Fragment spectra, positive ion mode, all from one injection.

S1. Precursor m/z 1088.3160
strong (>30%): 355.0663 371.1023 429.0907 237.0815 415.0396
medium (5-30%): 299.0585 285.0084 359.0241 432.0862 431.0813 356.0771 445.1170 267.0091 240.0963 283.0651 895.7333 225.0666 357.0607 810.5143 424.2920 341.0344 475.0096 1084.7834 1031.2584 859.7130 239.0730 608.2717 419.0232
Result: Reads as siloxane background ion. A better scan would help confirm this. Estimated probability 0.92. Elutes at 12.0 min.

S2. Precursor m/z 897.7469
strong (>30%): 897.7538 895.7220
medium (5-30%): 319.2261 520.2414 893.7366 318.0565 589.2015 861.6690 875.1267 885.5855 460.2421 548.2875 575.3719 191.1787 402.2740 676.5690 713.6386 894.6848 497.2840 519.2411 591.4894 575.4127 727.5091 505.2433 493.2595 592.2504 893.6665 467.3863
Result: Ion formula probably C55H102NaO7+. A better scan would help confirm this. Elutes at 11.8 min.

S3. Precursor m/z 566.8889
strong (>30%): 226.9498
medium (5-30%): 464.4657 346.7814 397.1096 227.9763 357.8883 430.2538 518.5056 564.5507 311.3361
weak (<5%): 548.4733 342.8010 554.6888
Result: Reads as inorganic or metal-containing ion. Estimated probability 0.65. Elutes at 12.1 min.

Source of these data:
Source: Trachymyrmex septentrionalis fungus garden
Instrument: maXis
This injection: material: fungus garden; extract: dichloromethane/methanol; method: C18 reversed phase, ESI, maXis Q-TOF
Project: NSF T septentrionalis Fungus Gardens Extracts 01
